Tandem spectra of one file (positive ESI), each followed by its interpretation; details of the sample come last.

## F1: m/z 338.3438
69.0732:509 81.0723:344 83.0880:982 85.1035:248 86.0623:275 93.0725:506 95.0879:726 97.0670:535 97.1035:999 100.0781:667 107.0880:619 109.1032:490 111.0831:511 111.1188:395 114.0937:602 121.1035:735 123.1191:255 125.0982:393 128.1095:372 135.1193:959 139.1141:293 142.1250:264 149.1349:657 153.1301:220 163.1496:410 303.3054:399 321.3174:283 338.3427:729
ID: Tentatively the lipid FA 22:1 amide (C22H43NO, [M+H]+). Elutes at 9.2 min.

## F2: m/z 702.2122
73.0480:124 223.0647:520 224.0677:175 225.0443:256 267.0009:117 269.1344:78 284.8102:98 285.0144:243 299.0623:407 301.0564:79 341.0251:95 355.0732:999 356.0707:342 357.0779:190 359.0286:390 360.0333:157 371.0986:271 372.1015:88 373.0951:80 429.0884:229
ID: Reads as siloxane background ion. Elutes at 9.5 min.

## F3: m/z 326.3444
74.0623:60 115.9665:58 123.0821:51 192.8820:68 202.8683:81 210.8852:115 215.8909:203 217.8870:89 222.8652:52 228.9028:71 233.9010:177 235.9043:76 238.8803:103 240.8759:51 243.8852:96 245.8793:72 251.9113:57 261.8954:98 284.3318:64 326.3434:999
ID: Ion formula probably C21H44NO+. A better scan would help confirm this. Elutes at 9.6 min.

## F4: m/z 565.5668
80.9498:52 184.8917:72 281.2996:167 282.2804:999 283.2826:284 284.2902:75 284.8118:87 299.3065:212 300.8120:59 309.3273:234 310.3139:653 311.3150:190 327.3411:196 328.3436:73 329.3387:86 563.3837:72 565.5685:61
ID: [M+H]+ of C36H72N2O2; probably N-[2-(hexadecanoylamino)ethyl]octadecanamide, CCCCCCCCCCCCCCCCCC(=O)NCCNC(=O)CCCCCCCCCCCCCCC or a near isomer. Elutes at 9.7 min.
Candidates for C36H72N2O2 [M+H]+, with the chance of each: 0.72 N-[2-(hexadecanoylamino)ethyl]octadecanamide, CCCCCCCCCCCCCCCCCC(=O)NCCNC(=O)CCCCCCCCCCCCCCC; 0.28 other

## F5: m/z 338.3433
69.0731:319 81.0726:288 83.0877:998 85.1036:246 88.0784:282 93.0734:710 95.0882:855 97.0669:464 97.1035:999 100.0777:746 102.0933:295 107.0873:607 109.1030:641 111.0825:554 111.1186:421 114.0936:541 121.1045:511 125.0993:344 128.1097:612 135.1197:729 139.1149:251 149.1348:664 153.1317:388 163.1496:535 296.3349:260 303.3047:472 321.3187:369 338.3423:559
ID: Likely formula C22H43NO ([M+H]+, ion C22H44NO+). Elutes at 9.7 min.

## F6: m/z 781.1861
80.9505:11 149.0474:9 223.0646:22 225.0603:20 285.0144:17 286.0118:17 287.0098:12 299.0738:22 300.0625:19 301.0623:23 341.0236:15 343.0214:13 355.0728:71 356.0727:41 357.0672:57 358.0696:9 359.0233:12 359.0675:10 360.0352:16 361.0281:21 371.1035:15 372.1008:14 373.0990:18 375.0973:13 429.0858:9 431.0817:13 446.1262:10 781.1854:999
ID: Reads as siloxane background ion. A better scan would help confirm this. Elutes at 10.0 min.

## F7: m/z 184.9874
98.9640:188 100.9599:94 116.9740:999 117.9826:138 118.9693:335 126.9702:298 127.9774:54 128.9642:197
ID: Reads as inorganic or metal-containing ion. Elutes at 10.2 min.

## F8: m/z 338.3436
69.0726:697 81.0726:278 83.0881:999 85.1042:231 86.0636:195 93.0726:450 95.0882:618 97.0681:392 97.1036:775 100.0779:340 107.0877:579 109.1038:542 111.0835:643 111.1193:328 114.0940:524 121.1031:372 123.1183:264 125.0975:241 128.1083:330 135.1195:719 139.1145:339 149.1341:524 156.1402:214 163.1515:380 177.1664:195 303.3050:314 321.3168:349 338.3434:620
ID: Composition C22H44NO+; not identified further. A better scan would help confirm this. Elutes at 10.3 min.

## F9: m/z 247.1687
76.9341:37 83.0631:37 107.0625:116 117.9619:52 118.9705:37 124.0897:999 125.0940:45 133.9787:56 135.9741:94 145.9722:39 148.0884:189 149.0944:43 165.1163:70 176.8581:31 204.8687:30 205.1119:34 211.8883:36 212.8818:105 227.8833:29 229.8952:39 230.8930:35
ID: Ion formula probably C12H19N6+. A better scan would help confirm this. Elutes at 10.5 min.

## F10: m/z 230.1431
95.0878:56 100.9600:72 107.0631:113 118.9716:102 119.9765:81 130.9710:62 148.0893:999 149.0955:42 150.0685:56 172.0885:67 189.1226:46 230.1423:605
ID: Ion formula probably C12H16N5+. Elutes at 10.7 min.

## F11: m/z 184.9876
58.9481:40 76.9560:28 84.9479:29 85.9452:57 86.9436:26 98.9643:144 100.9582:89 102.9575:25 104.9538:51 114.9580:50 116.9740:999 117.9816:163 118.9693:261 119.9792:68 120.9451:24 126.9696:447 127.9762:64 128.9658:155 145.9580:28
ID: Reads as inorganic or metal-containing ion. Elutes at 10.7 min.

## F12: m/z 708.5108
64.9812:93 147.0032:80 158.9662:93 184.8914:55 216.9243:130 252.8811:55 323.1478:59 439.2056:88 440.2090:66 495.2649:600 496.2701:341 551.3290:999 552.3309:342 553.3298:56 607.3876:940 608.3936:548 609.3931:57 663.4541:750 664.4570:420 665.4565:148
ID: Ranked ion formulas (unconfirmed): C40H70NO9+ 0.10. Precursor loses C2H7N to 663.4541. Elutes at 11.3 min.

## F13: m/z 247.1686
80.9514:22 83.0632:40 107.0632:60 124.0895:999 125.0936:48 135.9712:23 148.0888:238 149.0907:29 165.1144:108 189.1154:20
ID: Ion formula probably C12H19N6+. Elutes at 11.4 min.

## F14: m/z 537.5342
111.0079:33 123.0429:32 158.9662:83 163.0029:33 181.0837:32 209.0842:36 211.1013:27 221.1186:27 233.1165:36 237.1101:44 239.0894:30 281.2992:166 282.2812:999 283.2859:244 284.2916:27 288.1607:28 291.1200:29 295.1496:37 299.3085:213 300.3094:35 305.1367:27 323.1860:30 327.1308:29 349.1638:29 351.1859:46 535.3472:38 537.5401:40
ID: [M+H]+ of C34H68N2O2; a weak lead is N-[2-(hexadecanoylamino)ethyl]hexadecanamide, CCCCCCCCCCCCCCCC(=O)NCCNC(=O)CCCCCCCCCCCCCCC or something close to it. A better scan would help confirm this. Elutes at 11.4 min.
Candidates for C34H68N2O2 [M+H]+, with the chance of each: 0.53 N-[2-(hexadecanoylamino)ethyl]hexadecanamide, CCCCCCCCCCCCCCCC(=O)NCCNC(=O)CCCCCCCCCCCCCCC; 0.47 other

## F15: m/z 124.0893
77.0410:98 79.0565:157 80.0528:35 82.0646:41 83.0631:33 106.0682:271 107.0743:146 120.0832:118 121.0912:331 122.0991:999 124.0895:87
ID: Unknown. Elutes at 11.6 min.

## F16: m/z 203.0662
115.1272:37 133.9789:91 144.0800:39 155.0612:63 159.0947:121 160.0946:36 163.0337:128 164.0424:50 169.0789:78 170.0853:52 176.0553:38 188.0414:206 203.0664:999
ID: Likely formula C11H10N2S ([M+H]+, ion C11H11N2S+). Elutes at 12.1 min.
Candidates, with the chance of each: 0.27 1,6-dimethyl-[1,3]thiazolo[3,2-a]benzimidazole, Cc1ccc2c(c1)nc1scc(C)n12 as [M+H]+; 0.15 1,4-dimethyl-[1,3]thiazolo[3,2-a]benzimidazol-4-ium, Cc1csc2n1c1ccccc1[n+]2C as [M]+; 0.10 Cc1ccc2nc3scc(C)n3c2c1 as [M+H]+ (in silico); 0.48 other

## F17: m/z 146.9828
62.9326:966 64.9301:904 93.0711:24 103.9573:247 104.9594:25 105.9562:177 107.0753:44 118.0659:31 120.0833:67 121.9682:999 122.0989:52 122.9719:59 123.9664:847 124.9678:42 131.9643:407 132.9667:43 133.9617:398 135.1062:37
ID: Reads as inorganic or metal-containing ion. Elutes at 12.1 min.

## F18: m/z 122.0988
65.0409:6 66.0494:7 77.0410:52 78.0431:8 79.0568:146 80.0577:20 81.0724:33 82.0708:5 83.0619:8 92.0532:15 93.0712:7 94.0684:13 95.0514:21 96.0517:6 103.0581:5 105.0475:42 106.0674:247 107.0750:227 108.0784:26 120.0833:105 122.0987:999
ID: Precursor loses C2H7N to 77.0410. Low-mass fragments fit 106.0674 C7H8N+. Elutes at 12.2 min.

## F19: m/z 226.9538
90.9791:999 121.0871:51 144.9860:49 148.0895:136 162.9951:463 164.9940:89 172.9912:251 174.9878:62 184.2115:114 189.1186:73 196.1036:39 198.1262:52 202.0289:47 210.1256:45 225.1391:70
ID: Likely salt cluster ion: C3H3O6Na4+. Elutes at 12.2 min.

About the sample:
Sample origin: Mus musculus
MS platform: maXis
Preparation in this study: Samples extracted in 1:1 methanol/water with sulfamethazine, homogenized, dried and resuspended with sulfadimethoxine; C18 reversed-phase UHPLC-MS/MS on a Q-Exactive.
Treatment: activating DREADD virus with C21
Genotype: TH-Cre
Material: feces
Time: day 9 of C21
Tags: mouse, enteric nervous system
